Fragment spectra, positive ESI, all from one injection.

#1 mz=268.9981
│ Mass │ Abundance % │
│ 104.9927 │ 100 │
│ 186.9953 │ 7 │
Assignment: Probably not a sample metabolite as such: salt cluster ion, C6H9O6Na4+. Elutes at 0.6 min.

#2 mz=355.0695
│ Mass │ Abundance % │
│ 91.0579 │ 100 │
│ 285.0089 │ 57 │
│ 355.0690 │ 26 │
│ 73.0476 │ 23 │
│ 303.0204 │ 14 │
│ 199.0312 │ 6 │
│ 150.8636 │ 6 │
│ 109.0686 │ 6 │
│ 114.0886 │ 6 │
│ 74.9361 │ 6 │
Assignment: Likely siloxane background ion. Elutes at 0.6 min.

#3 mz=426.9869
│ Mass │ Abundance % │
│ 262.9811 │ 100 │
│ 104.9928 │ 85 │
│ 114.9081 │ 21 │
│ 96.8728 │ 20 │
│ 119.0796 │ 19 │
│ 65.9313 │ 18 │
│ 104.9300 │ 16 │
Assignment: Likely inorganic or metal-containing ion. Elutes at 0.6 min.

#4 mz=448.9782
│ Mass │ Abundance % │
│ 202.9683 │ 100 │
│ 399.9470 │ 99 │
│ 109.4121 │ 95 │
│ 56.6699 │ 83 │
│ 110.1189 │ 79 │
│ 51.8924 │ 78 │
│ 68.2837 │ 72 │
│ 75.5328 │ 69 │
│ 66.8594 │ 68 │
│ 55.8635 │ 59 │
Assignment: Likely inorganic or metal-containing ion. A better scan would help confirm this. Elutes at 0.7 min.

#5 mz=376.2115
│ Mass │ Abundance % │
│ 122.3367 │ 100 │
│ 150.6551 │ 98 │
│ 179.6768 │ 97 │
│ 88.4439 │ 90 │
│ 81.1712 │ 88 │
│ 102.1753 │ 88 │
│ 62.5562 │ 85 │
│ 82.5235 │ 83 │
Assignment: Best ion formula, uncertain: C21H30NO5+. A better scan would help confirm this. Much of the strong signal is not assigned to this ion. Elutes at 0.7 min.

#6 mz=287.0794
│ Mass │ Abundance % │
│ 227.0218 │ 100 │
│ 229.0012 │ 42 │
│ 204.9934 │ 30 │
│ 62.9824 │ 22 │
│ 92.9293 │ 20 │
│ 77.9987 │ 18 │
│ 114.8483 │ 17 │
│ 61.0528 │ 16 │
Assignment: Candidate ion formulas, none certain: C11H16N2O5P+ (score 0.23, explains 69%). The spectrum may be mixed. Elutes at 0.7 min.

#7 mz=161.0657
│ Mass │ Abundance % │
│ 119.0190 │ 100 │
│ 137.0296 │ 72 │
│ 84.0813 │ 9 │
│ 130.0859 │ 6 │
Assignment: Probably not a sample metabolite as such: magnesium adduct ion, MgC5H13O4+. Elutes at 0.7 min.

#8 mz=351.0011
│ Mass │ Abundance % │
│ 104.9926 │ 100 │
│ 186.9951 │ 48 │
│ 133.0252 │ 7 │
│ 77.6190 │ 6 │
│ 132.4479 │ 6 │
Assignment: Probably not a sample metabolite as such: salt cluster ion, C8H12O8Na5+. A better scan would help confirm this. Elutes at 0.7 min.

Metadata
Source: Homo sapiens
Acquired on: Thermo Scientific Q Exactive Orbitrap
Material: cerebrospinal fluid
Treatment: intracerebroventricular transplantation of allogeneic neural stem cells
Method: lipidomics positive mode
Time: run-in end (before transplantation)
Clinical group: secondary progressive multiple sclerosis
Run details: time group: REND
Dataset: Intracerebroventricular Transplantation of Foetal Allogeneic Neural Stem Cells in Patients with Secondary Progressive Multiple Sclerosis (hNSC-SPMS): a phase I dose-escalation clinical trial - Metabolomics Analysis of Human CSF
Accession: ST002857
